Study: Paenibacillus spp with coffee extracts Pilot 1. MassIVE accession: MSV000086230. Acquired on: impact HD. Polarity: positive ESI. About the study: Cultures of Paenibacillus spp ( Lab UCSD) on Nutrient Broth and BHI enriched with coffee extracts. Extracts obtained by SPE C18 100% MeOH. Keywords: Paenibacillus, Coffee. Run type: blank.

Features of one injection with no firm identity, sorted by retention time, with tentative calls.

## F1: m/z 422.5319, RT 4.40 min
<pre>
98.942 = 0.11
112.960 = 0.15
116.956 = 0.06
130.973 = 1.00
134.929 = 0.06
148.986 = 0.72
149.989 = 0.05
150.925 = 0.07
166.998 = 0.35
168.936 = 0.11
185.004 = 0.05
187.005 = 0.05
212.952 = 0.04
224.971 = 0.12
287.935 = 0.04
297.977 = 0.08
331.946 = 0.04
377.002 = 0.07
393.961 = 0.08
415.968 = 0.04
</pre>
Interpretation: Reads as inorganic or metal-containing ion.

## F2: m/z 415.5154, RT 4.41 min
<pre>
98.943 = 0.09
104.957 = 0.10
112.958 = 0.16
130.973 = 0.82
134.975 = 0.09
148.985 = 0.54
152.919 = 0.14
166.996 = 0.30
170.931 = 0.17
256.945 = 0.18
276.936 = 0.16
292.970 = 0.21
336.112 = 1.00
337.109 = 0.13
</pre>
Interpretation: Reads as inorganic or metal-containing ion. This scan alone may not settle the call.

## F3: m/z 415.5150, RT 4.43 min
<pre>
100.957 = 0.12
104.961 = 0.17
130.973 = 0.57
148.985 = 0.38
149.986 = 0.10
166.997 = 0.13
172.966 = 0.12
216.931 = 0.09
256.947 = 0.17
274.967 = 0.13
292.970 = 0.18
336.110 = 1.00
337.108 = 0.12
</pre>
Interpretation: Reads as inorganic or metal-containing ion. This scan alone may not settle the call.

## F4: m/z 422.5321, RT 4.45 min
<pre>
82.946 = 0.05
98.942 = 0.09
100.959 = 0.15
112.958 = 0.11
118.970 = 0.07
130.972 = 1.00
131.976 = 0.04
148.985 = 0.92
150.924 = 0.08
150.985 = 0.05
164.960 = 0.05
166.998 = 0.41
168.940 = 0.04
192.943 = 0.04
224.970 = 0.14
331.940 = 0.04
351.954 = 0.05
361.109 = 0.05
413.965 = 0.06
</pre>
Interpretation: Reads as inorganic or metal-containing ion.

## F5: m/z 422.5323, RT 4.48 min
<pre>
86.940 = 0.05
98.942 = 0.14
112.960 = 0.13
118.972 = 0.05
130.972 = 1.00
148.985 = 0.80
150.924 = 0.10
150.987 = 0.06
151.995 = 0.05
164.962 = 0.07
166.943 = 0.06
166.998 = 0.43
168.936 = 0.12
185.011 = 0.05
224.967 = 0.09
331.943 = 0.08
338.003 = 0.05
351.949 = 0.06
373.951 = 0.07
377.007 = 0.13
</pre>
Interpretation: Reads as inorganic or metal-containing ion.

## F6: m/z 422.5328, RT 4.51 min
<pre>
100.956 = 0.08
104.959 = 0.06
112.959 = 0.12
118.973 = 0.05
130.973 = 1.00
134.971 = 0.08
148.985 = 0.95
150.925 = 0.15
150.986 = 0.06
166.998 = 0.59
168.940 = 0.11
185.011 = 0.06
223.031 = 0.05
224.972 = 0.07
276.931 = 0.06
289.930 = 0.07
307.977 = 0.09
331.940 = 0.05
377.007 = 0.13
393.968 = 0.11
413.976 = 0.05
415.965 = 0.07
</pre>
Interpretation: Reads as inorganic or metal-containing ion.

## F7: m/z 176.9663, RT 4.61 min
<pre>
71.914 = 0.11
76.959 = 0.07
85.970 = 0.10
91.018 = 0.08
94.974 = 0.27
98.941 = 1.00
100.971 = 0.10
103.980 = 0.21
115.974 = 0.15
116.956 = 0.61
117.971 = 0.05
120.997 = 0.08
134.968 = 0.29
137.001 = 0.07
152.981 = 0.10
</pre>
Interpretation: Reads as inorganic or metal-containing ion.

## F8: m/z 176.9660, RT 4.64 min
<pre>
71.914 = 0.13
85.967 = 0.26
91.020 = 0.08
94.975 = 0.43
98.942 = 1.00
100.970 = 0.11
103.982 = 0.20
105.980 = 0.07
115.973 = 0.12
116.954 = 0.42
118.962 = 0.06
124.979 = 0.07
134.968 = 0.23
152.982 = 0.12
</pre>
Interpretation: Reads as inorganic or metal-containing ion.

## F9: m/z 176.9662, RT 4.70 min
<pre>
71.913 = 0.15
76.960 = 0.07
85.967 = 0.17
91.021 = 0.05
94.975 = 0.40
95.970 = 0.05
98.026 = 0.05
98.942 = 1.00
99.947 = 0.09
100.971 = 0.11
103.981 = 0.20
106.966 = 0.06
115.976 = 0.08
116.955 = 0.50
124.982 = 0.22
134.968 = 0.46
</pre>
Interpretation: Reads as inorganic or metal-containing ion.

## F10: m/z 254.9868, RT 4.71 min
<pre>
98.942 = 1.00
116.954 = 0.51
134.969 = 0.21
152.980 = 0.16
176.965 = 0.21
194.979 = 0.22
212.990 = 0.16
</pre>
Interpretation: Reads as inorganic or metal-containing ion.

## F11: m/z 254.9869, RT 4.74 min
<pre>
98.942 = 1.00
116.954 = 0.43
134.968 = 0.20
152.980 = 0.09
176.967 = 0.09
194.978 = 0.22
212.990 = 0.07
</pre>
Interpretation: Reads as inorganic or metal-containing ion.

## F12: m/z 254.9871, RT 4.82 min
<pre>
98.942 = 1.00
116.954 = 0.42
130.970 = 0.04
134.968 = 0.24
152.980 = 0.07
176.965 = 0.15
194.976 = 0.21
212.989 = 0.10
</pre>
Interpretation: Reads as inorganic or metal-containing ion.

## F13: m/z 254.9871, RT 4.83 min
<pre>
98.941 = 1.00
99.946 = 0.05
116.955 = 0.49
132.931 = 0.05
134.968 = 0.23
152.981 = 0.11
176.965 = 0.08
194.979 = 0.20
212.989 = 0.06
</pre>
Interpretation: Reads as inorganic or metal-containing ion.

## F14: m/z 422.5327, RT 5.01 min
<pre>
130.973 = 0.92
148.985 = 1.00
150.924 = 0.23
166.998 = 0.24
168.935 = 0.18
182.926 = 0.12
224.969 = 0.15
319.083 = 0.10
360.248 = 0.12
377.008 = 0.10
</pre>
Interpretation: Reads as inorganic or metal-containing ion.

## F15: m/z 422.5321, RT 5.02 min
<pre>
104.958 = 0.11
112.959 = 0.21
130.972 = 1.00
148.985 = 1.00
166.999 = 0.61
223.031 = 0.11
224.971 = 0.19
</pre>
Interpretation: Reads as inorganic or metal-containing ion.

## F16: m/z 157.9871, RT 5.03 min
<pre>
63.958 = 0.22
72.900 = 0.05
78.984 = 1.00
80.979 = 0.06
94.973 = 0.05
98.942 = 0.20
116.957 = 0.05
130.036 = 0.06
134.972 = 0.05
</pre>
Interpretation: Reads as inorganic or metal-containing ion.

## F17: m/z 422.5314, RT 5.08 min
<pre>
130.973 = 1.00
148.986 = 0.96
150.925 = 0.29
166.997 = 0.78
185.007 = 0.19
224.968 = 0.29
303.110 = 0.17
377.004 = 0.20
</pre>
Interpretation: Reads as inorganic or metal-containing ion.

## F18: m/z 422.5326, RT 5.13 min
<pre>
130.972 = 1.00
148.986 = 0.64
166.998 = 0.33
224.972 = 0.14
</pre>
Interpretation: Reads as inorganic or metal-containing ion.

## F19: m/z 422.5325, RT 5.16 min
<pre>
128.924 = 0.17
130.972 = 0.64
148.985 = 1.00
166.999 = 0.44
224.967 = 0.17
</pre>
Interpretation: Reads as inorganic or metal-containing ion.

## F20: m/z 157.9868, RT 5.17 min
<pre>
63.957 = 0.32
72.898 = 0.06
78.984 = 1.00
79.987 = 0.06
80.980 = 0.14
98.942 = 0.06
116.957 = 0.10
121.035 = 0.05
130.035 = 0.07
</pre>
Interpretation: Reads as inorganic or metal-containing ion.

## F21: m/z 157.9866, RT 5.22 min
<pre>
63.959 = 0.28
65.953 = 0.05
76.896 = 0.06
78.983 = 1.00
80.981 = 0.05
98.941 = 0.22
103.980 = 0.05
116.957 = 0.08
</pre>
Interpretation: Reads as inorganic or metal-containing ion.

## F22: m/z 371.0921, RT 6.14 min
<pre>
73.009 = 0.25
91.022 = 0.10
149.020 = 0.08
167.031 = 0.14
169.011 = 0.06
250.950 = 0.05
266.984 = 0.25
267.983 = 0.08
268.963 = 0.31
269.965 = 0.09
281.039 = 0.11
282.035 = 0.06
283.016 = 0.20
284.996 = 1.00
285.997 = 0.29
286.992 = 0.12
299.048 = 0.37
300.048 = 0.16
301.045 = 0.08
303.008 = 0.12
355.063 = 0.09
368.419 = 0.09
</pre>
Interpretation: Probably not a sample metabolite as such: iron adduct ion, FeC14H23N2O6+. This scan alone may not settle the call.
